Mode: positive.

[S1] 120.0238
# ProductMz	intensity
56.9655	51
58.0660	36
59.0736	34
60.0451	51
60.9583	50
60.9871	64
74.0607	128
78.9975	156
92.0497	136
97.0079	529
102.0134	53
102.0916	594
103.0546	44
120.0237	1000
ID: By mass alone: 60.0451 C2H6NO+. RT 159 s.

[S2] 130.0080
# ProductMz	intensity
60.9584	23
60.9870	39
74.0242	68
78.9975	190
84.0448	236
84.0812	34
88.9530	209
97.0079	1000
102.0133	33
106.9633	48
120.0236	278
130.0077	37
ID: Unknown. RT 159 s.

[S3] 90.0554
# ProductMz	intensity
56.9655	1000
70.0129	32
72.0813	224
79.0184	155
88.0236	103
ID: Tentative composition C3H8NO2+. Some main peaks are unassigned, so the spectrum may be mixed. RT 160 s.

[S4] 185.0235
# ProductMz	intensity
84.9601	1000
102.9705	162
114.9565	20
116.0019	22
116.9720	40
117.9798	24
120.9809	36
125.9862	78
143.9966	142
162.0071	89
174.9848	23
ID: Reads as calcium adduct ion (CaC5H9N2O3+). Estimated probability 0.93. RT 160 s.

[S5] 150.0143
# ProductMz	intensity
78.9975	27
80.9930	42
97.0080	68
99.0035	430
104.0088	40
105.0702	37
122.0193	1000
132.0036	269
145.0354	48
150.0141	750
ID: Neutral losses: H2O to 132.0036, CO to 122.0193. RT 160 s.

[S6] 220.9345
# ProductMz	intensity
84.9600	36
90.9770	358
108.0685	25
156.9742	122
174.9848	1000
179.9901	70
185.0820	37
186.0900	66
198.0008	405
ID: Reads as inorganic or metal-containing ion. Estimated probability 0.80. RT 160 s.

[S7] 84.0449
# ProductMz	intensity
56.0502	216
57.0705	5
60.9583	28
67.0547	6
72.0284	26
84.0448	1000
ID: Likely formula C4H5NO ([M+H]+, ion C4H6NO+). A better scan would help confirm this. Estimated probability 0.75. RT 161 s.
Peaks: 84.0448 C4H6NO+ precursor; 56.0502 C3H6N+ loss of CO

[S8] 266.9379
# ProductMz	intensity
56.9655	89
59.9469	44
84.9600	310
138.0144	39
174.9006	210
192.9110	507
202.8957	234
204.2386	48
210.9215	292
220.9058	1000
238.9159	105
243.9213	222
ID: Reads as inorganic or metal-containing ion. Estimated probability 0.80. RT 161 s.

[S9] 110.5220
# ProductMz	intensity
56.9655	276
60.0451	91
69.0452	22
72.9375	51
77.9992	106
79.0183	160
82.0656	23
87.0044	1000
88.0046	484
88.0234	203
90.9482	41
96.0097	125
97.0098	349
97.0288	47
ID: Unassigned. RT 162 s.

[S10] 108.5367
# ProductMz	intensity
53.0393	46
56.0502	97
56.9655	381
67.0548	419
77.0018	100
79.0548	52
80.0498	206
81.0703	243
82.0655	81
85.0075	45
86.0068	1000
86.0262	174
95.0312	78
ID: No confident match or formula. RT 162 s.

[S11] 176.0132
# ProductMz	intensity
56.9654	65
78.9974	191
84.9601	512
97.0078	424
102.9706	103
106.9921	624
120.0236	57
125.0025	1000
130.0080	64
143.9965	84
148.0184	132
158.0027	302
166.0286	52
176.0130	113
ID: Reads as calcium adduct ion (CaC6H6N3O+). Estimated probability 0.90. RT 164 s.

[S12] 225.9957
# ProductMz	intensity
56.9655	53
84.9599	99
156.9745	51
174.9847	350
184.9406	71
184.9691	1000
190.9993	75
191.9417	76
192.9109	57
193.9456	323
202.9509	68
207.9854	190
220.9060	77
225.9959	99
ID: Reads as inorganic or metal-containing ion. Estimated probability 0.80. RT 164 s.

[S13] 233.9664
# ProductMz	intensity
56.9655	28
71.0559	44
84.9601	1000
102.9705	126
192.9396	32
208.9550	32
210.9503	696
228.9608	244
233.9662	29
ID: Reads as inorganic or metal-containing ion. Estimated probability 0.80. RT 165 s.

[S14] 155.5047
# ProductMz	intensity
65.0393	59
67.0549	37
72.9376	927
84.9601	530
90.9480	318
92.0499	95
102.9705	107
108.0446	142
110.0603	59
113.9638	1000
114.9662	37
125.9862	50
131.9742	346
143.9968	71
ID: Reads as inorganic or metal-containing ion. Estimated probability 0.80. RT 165 s.

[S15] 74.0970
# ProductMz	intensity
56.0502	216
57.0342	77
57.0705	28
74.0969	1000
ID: Tentative composition C4H12N+. RT 166 s.

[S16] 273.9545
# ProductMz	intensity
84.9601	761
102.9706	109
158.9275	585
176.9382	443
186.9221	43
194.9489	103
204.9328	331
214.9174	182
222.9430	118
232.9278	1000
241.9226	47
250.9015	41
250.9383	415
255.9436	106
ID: Reads as inorganic or metal-containing ion. Estimated probability 0.80. RT 167 s.

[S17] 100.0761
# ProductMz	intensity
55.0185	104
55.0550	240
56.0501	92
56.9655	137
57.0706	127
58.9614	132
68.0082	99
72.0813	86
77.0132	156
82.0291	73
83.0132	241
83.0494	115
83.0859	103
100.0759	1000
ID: Ion formula C5H10NO+; adduct and structure open. A better scan would help confirm this. RT 167 s.

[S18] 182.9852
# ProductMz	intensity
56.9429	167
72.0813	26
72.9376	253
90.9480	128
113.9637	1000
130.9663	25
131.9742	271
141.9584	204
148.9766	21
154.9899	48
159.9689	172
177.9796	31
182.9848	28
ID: Reads as inorganic or metal-containing ion. Estimated probability 0.80. RT 169 s.

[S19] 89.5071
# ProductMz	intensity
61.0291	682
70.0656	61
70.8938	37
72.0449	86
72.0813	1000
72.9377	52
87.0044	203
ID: Not annotated. RT 170 s.

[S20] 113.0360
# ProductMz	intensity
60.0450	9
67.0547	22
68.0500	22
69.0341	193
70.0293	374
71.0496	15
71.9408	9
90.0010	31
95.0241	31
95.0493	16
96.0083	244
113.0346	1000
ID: Tentatively Uracil, O=c1cc[nH]c(=O)[nH]1 (C4H4N2O2, [M+H]+). Estimated probability 0.52. RT 170 s.
Structure candidates for C4H4N2O2 [M+H]+, most likely first: Uracil, O=c1cc[nH]c(=O)[nH]1 0.52; other 0.48
Peaks: 113.0346 C4H5N2O2+ precursor; 96.0083 C4H2NO2+ loss of NH3; 95.0241 C4H3N2O+ loss of H2O; 70.0293 C3H4NO+ loss of HNCO

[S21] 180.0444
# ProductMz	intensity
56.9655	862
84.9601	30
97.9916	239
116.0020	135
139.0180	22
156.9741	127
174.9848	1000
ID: Reads as calcium adduct ion (CaC6H10N3O+). Estimated probability 0.59. RT 171 s.

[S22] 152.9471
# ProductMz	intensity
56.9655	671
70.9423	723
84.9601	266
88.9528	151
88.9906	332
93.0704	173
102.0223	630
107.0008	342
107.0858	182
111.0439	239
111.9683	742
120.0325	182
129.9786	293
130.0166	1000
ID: Not annotated. RT 171 s.

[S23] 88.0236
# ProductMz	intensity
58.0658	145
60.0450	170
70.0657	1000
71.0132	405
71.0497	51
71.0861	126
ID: No confident match or formula. RT 172 s.

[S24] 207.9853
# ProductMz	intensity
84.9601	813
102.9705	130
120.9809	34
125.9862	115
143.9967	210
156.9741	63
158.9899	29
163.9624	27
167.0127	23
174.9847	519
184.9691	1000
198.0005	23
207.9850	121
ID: Reads as inorganic or metal-containing ion. Estimated probability 0.80. RT 172 s.

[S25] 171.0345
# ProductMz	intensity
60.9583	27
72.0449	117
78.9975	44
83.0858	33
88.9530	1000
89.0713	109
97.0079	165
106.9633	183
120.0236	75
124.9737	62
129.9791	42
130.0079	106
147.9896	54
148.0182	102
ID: Not annotated. RT 173 s.

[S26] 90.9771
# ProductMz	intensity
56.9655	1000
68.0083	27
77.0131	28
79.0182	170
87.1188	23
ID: Reads as inorganic or metal-containing ion. A better scan would help confirm this. Estimated probability 0.58. RT 173 s.

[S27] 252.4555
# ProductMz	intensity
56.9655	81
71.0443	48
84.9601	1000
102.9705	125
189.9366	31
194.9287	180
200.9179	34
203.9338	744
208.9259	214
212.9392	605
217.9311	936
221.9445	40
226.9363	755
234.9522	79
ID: Reads as inorganic or metal-containing ion. Estimated probability 0.80. RT 174 s.

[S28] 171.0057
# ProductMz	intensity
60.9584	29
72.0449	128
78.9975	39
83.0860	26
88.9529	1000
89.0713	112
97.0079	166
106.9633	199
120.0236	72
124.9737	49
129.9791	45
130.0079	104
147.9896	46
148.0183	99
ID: Unknown. RT 174 s.

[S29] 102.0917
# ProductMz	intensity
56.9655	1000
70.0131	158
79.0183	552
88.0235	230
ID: Tentative composition C5H12NO+. This spectrum alone may not be enough to confirm it. Some main peaks are unassigned, so the spectrum may be mixed. RT 175 s.

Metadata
Mass spectrometer: Q Exactive Plus
Study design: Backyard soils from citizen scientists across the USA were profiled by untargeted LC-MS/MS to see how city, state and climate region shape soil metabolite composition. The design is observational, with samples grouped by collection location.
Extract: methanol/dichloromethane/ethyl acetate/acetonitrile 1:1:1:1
Material: backyard soil
Setting: city: Harrah
State: OK
Method: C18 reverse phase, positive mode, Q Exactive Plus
Dataset: Universtiy of Oklahoma USA soils 2019
Keywords: soil, citizen science
Accession: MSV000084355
